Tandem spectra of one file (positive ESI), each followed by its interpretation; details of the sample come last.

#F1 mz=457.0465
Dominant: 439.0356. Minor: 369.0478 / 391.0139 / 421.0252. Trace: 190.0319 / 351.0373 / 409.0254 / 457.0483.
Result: Neutral losses: H2O to 439.0356, 2 H2O to 421.0252. Tentative formulas, best first: C22H14N2NaO6S+ (score 0.19, explains 100%); C18H18ClN2O8S+ (score 0.08, explains 100%). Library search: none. RT 194 s.

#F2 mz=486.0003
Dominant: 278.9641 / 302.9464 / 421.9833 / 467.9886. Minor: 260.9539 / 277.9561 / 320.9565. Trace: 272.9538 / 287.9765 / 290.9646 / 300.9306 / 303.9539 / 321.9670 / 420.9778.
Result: Likely inorganic or metal-containing ion. (p = 0.80). RT 199 s.

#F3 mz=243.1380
Dominant: 169.0858 / 243.1381 [C16H19O2+ (precursor)]. Major: 141.0697 [C11H9+] / 143.0854 [C11H11+] / 155.0855 [C12H11+] / 169.1011 [C13H13+] / 197.1328 [C15H17+] / 225.1279 [C16H17O+]. Minor: 81.0701 [C6H9+] / 117.0698 [C9H9+] / 129.0699 [C10H9+] / 131.0856 [C10H11+] / 159.0807 [C11H11O+] / 181.1010 [C14H13+] / 183.1175 [C14H15+] / 207.1171 [C16H15+]. Trace: 79.0544 [C6H7+] / 91.0542 [C7H7+] / 145.1015 [C11H13+] / 157.0647 [C11H9O+] / 157.1009 [C12H13+] / 165.0701 [C13H9+] / 168.0942 / 171.0801 [C12H11O+] / 179.0863 [C14H11+] / 183.0798 [C13H11O+] / 195.1168 [C15H15+] / 197.0960 [C14H13O+].
Result: Ion formula C16H19O2+; adduct and structure open. (p = 1.00). RT 214 s.
Possible structures (probability): 6-[2-[(E)-3-hydroxybut-1-enyl]phenyl]hex-5-enoic acid, CC(O)C=Cc1ccccc1C=CCCCC(=O)O as [M+H-H2O]+ (0.38); O=C1CCC2(O1)C1CCC2Cc2ccccc2C1 as [M+H]+ (0.04); O=C(O)CCC1(O)C2CCC1Cc1ccccc1C2 as [M+H-H2O]+ (0.03); something else (0.55)

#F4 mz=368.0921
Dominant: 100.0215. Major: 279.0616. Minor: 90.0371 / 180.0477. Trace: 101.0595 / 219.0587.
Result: Tentative formulas, best first: C18H19NNaO4S+ (score 0.12, explains 94%); C15H18N3O6S+ (score 0.10, explains 100%). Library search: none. RT 218 s.

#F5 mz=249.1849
Dominant: 249.1846 [C16H25O2+ (precursor)]. Major: 137.0596 [C8H9O2+] / 165.0909 [C10H13O2+] / 221.1534 [C14H21O2+]. Trace: 85.1013 [C6H13+] / 161.0957 [C11H13O+] / 163.0752 [C10H11O2+].
Result: Ion C16H25O2+, likely [M+H]+ of C16H24O2; structure open. (p = 0.70). RT 229 s.
Possible structures for C16H24O2 [M+H]+ (probability): 2-hexyl-6-methoxy-4-prop-2-enylphenol, C=CCc1cc(CCCCCC)c(O)c(OC)c1 (0.23); 3-hexyl-2-methoxy-4-prop-2-enylphenol, C=CCc1ccc(O)c(OC)c1CCCCCC (0.04); something else (0.73)

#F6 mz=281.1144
Dominant: 281.1138 [C16H16F3O+ (precursor)]. Major: 263.1041 [C16H14F3+]. Trace: 102.0365 / 128.0526 / 190.0318 / 218.2462 / 236.9969.
Result: [M+H]+ of C16H15F3O; best candidate, uncertain: Flumecinol, CCC(O)(c1ccccc1)c1cccc(C(F)(F)F)c1. (p = 0.69). RT 236 s.
Possible structures for C16H15F3O [M+H]+ (probability): Flumecinol, CCC(O)(c1ccccc1)c1cccc(C(F)(F)F)c1 (0.69); something else (0.31)

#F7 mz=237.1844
Dominant: 237.1847 [C15H25O2+ (precursor)]. Major: 153.0909 [C9H13O2+]. Minor: 223.0249. Trace: 79.0544 [C6H7+] / 81.0699 [C6H9+] / 85.1013 [C6H13+] / 93.0697 [C7H9+] / 95.0856 [C7H11+] / 97.0649 [C6H9O+] / 107.0856 [C8H11+] / 111.0440 [C6H7O2+] / 111.0801 [C7H11O+] / 121.1011 [C9H13+] / 125.0959 [C8H13O+] / 167.1069 [C10H15O2+] / 195.1378 [C12H19O2+] / 209.1902 [C14H25O+].
Result: [M+H]+ of C15H24O2; best candidate, uncertain: CCCCCCc1c(O)cc(CCC)cc1O. (p = 0.57). RT 264 s.
Possible structures for C15H24O2 [M+H]+ (probability): CCCCCCc1c(O)cc(CCC)cc1O (0.57); 1-O-Hexyl-2,3,5-trimethylhydroquinone, CCCCCCOc1cc(C)c(O)c(C)c1C (0.15); 5-(4-methylpentyl)-2-propan-2-ylbenzene-1,3-diol, CC(C)CCCc1cc(O)c(C(C)C)c(O)c1 (0.04); something else (0.24)

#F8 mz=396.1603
Dominant: 396.1624 [C23H26NO3S+ (precursor)]. Minor: 120.0444 [C7H6NO+] / 137.0054 [C7H5OS+] / 244.1455 [C16H20O2+•] / 260.1641 [C16H22NO2+] / 277.1252 [C16H21O2S+]. Trace: 160.0517 [C10H8O2+•] / 161.0594 [C10H9O2+] / 173.0597 [C11H9O2+] / 175.0623 / 176.0704 [C10H10NO2+] / 178.0316 [C9H8NOS+] / 186.2210 / 193.0311 [C10H9O2S+] / 206.0264 [C10H8NO2S+] / 231.1381 [C15H19O2+] / 284.1672 / 362.1747 [C23H24NO3+] / 368.0389 / 379.1345 [C23H23O3S+].
Result: Ion C23H26NO3S+, likely [M+H]+ of C23H25NO3S; structure open. (p = 0.73). RT 266 s.

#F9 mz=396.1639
Dominant: 396.1624 [C23H26NO3S+ (precursor)]. Minor: 120.0442 [C7H6NO+] / 137.0053 [C7H5OS+] / 173.0596 [C11H9O2+] / 244.1452 [C16H20O2+•] / 260.1638 [C16H22NO2+]. Trace: 160.0517 [C10H8O2+•] / 161.0593 [C10H9O2+] / 175.0623 / 176.0706 [C10H10NO2+] / 178.0318 [C9H8NOS+] / 186.2215 / 193.0313 [C10H9O2S+] / 206.0268 [C10H8NO2S+] / 231.1376 [C15H19O2+] / 277.1246 [C16H21O2S+] / 350.1761 [C22H24NO3+] / 362.1745 [C23H24NO3+] / 368.0390 / 379.1362 [C23H23O3S+].
Result: Ion C23H26NO3S+, likely [M+H]+ of C23H25NO3S; structure open. (p = 0.73). RT 267 s.

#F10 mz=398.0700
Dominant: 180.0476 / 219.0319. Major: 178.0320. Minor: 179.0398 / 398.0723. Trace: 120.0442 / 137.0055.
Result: Tentative formulas, best first: C20H16NO6S+ (score 0.30, explains 96%). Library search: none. RT 270 s.

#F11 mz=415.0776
Dominant: 208.0425 [C10H10NO2S+]. Minor: 137.0053 [C7H5OS+] / 295.0572 [C13H15N2O2S2+] / 415.0777 [C20H19N2O4S2+ (precursor)]. Trace: 120.0445 [C7H6NO+] / 121.0284 [C7H5O2+] / 178.0324 [C9H8NOS+].
Result: Best ion formula, uncertain: C20H19N2O4S2+. (p = 0.77). RT 270 s.

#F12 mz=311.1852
Dominant: 209.1169 [C12H17O3+] / 237.1117 [C13H17O4+]. Minor: 255.1222 [C13H19O5+]. Trace: 153.0546 [C8H9O3+] / 279.0255 / 311.1826 [C17H27O5+ (precursor)].
Result: Ion C17H27O5+, likely [M+H]+ of C17H26O5; structure open. (p = 0.83). RT 273 s.

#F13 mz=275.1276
Dominant: 197.1322 [C15H17+] / 225.1273. Major: 99.0803 [C6H11O+] / 127.0752 [C7H11O2+] / 131.0854 [C10H11+] / 141.0696 [C11H9+] / 155.0852 [C12H11+] / 169.1010 [C13H13+] / 183.1166 [C14H15+] / 207.1166. Minor: 129.0697 [C10H9+] / 143.0855 [C11H11+] / 159.0805 [C11H11O+] / 165.0699 [C13H9+] / 179.0854 [C14H11+] / 181.1010 [C14H13+] / 197.0957 [C14H13O+] / 215.1066 [C14H15O2+] / 243.1375 / 275.1275 [C16H19O4+ (precursor)]. Trace: 91.0542 [C7H7+] / 117.0698 [C9H9+] / 157.1011 [C12H13+] / 161.0961 [C11H13O+] / 183.0813 / 199.1104 / 225.0910 [C15H13O2+] / 257.1169 [C16H17O3+].
Result: Ion formula C16H19O4+; adduct and structure open. (p = 0.98). RT 275 s.

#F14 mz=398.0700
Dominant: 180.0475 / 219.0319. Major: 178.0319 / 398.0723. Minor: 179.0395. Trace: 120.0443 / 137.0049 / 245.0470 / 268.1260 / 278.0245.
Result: Tentative formulas, best first: C20H16NO6S+ (score 0.11, explains 87%). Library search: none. RT 275 s.

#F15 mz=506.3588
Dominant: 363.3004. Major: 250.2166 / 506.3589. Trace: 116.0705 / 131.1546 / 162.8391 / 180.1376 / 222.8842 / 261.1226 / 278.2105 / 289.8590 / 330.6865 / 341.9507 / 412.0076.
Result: By mass alone: 116.0705 C5H10NO2+. Tentative formulas, best first: C28H48N3O5+ (score 0.27, explains 69%). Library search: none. RT 278 s.

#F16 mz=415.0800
Dominant: 208.0426 [C10H10NO2S+]. Major: 119.0854 [C9H11+]. Minor: 137.0054 [C7H5OS+] / 415.0784 [C20H19N2O4S2+ (precursor)]. Trace: 120.0442 [C7H6NO+] / 178.0320 [C9H8NOS+] / 295.0561 [C13H15N2O2S2+].
Result: Best ion formula, uncertain: C20H19N2O4S2+. (p = 0.77). RT 279 s.

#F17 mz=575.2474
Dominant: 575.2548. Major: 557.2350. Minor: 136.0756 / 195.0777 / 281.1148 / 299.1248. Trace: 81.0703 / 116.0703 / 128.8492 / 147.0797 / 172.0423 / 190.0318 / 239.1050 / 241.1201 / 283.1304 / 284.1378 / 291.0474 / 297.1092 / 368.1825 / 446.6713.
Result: Neutral losses: H2O to 557.2350. By mass alone: 136.0756 C8H10NO+, 116.0703 C5H10NO2+, 81.0703 C6H9+. Tentative formulas, best first: C29H34F3N4O5+ (score 0.13, explains 93%). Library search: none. RT 296 s.

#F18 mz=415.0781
Dominant: 208.0426 [C10H10NO2S+]. Minor: 137.0054 [C7H5OS+] / 415.0779 [C20H19N2O4S2+ (precursor)]. Trace: 120.0443 [C7H6NO+] / 178.0319 [C9H8NOS+].
Result: Best ion formula, uncertain: C20H19N2O4S2+. (p = 0.77). RT 296 s.

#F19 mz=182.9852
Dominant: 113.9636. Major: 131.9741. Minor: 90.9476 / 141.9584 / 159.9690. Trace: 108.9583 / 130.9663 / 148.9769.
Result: Likely iron adduct ion: FeC5H7N2O2+. (p = 0.91). RT 297 s.

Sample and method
Source: Pseudomonas
Mass spectrometer: Q Exactive
Sample: fraction: 11
Study: Fractions Pseudomonas
Tags: Bioactivity guided fractionation
